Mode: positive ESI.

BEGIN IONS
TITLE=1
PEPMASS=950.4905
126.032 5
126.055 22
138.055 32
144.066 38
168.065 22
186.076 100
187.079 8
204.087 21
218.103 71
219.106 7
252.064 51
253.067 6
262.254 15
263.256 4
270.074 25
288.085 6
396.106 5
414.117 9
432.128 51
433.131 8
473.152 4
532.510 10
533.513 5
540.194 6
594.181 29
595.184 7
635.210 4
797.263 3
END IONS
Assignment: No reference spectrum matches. Formula: undetermined. Fragments with one fitting formula: 168.065 C8H10NO3+, 144.066 C6H10NO3+, 126.055 C6H8NO2+. Retention time: 9.0 min.

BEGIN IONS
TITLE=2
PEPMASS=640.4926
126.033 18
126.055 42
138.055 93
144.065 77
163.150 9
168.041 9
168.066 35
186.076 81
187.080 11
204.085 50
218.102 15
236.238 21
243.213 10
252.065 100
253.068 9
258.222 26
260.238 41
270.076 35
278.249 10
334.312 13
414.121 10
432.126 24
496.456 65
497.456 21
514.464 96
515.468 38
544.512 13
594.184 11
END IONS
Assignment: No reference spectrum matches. Formula: undetermined. Fragments with one fitting formula: 144.065 C6H10NO3+, 138.055 C7H8NO2+, 126.055 C6H8NO2+. Retention time: 9.2 min.

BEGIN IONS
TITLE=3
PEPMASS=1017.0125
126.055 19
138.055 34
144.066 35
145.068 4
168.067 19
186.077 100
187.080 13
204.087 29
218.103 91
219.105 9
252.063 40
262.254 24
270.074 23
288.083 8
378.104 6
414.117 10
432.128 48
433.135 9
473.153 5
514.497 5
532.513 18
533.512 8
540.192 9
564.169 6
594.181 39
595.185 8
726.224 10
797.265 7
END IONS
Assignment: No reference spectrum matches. Formula: undetermined. Fragments with one fitting formula: 144.066 C6H10NO3+, 126.055 C6H8NO2+. Retention time: 8.8 min.

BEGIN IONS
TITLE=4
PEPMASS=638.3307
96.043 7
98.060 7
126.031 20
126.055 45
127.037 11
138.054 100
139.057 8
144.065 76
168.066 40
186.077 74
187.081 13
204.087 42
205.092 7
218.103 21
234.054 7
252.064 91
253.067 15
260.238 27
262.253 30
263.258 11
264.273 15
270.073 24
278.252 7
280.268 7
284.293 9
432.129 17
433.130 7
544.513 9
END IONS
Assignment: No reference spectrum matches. Formula: undetermined. Fragments with one fitting formula: 168.066 C8H10NO3+, 144.065 C6H10NO3+, 126.055 C6H8NO2+, 98.060 C5H8NO+. Retention time: 9.0 min.

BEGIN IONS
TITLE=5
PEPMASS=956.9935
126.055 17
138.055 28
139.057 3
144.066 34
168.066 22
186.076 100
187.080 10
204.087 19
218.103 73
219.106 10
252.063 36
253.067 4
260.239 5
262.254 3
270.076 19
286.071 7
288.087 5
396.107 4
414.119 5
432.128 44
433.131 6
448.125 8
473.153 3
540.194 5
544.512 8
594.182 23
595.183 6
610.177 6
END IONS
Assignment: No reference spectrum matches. Formula: undetermined. Fragments with one fitting formula: 168.066 C8H10NO3+, 144.066 C6H10NO3+, 138.055 C7H8NO2+. Retention time: 9.0 min.

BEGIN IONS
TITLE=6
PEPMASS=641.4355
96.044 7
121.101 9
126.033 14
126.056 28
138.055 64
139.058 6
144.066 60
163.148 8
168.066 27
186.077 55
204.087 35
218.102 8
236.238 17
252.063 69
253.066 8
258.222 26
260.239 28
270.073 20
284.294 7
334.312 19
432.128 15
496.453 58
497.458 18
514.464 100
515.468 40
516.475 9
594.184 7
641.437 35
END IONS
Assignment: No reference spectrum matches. Formula: undetermined. Fragments with one fitting formula: 163.148 C12H19+, 144.066 C6H10NO3+, 121.101 C9H13+, 96.044 C5H6NO+. Retention time: 9.1 min.

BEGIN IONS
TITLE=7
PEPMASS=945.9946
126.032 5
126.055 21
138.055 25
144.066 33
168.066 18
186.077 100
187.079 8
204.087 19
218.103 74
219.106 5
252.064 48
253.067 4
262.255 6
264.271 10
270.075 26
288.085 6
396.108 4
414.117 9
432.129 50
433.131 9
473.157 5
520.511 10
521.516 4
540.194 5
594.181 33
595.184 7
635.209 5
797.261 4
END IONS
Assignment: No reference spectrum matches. Formula: undetermined. Fragments with one fitting formula: 168.066 C8H10NO3+, 144.066 C6H10NO3+, 138.055 C7H8NO2+, 126.055 C6H8NO2+. Retention time: 9.1 min.

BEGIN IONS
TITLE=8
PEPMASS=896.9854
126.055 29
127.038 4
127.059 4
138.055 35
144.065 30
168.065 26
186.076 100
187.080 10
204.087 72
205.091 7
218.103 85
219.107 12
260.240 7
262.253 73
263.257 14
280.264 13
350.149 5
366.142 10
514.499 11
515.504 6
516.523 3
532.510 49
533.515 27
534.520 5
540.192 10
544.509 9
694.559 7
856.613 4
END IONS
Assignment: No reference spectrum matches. Formula: undetermined. Fragments with one fitting formula: 144.065 C6H10NO3+, 138.055 C7H8NO2+. Retention time: 9.2 min.

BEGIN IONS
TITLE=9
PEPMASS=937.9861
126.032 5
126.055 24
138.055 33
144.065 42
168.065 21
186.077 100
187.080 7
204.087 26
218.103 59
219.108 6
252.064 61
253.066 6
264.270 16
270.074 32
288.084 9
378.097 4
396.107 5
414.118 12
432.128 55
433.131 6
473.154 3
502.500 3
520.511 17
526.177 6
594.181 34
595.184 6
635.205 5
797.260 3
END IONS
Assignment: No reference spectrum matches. Formula: undetermined. Fragments with one fitting formula: 144.065 C6H10NO3+, 138.055 C7H8NO2+, 126.055 C6H8NO2+. Retention time: 9.0 min.

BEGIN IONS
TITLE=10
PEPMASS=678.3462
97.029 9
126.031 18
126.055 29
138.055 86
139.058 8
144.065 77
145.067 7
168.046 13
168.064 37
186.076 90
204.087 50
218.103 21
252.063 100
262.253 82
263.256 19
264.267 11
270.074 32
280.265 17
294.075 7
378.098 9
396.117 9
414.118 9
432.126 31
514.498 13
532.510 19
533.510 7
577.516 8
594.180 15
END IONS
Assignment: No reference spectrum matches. Formula: undetermined. Fragments with one fitting formula: 144.065 C6H10NO3+, 138.055 C7H8NO2+, 126.055 C6H8NO2+, 97.029 C5H5O2+. Retention time: 8.8 min.

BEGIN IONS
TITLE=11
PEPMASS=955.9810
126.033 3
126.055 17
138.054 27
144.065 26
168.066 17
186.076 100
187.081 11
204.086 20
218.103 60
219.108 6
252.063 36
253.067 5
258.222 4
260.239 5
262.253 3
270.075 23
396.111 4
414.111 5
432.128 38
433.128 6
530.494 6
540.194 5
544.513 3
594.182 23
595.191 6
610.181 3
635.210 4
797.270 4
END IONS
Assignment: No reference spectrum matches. Formula: undetermined. Fragments with one fitting formula: 168.066 C8H10NO3+, 144.065 C6H10NO3+, 126.055 C6H8NO2+. Retention time: 8.8 min.

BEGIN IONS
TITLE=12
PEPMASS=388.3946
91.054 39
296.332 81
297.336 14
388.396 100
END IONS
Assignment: Ion formula C27H50N+; adduct and structure open. This scan alone may not settle the call. Retention time: 9.0 min.

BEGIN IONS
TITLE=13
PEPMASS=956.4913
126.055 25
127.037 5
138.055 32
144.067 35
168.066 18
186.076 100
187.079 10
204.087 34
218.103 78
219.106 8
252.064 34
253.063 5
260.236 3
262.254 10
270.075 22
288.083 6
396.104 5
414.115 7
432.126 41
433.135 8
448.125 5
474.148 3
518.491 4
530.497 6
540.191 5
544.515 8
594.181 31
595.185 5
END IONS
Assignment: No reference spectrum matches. Formula: undetermined. Fragments with one fitting formula: 168.066 C8H10NO3+, 126.055 C6H8NO2+. Retention time: 8.8 min.

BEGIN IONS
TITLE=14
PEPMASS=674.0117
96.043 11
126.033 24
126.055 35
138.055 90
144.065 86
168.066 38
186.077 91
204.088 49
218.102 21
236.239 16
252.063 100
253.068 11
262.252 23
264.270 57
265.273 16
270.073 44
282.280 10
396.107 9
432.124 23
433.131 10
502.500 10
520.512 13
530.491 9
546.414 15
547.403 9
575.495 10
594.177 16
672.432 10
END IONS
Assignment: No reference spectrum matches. Formula: undetermined. Fragments with one fitting formula: 168.066 C8H10NO3+, 144.065 C6H10NO3+, 138.055 C7H8NO2+, 126.055 C6H8NO2+. Retention time: 8.9 min.

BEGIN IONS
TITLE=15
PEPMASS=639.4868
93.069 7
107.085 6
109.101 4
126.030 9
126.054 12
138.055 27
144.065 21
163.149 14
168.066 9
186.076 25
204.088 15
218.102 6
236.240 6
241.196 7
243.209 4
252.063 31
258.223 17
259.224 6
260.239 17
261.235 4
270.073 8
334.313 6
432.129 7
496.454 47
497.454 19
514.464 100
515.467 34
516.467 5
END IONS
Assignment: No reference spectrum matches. Formula: undetermined. Fragments with one fitting formula: 168.066 C8H10NO3+, 163.149 C12H19+, 144.065 C6H10NO3+, 138.055 C7H8NO2+, 107.085 C8H11+, 93.069 C7H9+. Retention time: 9.2 min.

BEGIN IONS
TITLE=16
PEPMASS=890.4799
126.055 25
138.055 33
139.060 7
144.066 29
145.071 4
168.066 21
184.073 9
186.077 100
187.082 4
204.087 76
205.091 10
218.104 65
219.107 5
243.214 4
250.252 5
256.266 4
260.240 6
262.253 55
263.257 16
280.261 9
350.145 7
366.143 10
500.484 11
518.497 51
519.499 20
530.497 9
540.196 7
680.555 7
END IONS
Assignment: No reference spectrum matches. Formula: undetermined. Fragments with one fitting formula: 168.066 C8H10NO3+, 144.066 C6H10NO3+, 138.055 C7H8NO2+, 126.055 C6H8NO2+. Retention time: 9.0 min.

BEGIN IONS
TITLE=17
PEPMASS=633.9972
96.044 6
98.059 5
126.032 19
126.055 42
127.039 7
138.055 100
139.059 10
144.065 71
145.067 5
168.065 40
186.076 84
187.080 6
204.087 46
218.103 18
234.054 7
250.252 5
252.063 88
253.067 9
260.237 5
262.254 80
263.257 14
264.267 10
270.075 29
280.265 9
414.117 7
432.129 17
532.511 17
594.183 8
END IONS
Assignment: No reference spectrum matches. Formula: undetermined. Fragments with one fitting formula: 144.065 C6H10NO3+, 138.055 C7H8NO2+, 127.039 C6H7O3+, 126.055 C6H8NO2+. Retention time: 9.0 min.

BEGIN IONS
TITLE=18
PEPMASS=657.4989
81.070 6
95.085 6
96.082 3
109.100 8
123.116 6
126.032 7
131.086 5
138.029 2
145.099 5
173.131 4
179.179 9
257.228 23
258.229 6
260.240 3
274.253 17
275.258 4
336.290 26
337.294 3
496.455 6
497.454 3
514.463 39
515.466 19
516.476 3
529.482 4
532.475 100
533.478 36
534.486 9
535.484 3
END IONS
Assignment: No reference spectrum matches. Formula: undetermined. Fragments with one fitting formula: 131.086 C10H11+, 123.116 C9H15+, 109.100 C8H13+, 95.085 C7H11+, 81.070 C6H9+. Retention time: 9.2 min.

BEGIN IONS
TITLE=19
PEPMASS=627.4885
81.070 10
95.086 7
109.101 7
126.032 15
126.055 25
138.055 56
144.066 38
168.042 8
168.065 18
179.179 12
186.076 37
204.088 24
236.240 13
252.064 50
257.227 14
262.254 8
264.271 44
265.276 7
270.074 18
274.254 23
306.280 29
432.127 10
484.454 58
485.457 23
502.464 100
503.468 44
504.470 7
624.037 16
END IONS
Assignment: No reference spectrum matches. Formula: undetermined. Fragments with one fitting formula: 168.065 C8H10NO3+, 144.066 C6H10NO3+, 138.055 C7H8NO2+, 126.055 C6H8NO2+, 109.101 C8H13+, 95.086 C7H11+, 81.070 C6H9+. Retention time: 9.1 min.

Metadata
Source given for the study: food metagenome
MS platform: maXis
Run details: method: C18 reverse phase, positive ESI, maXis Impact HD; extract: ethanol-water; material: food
Title: GFOP - Food - Plate1-26;28
Repository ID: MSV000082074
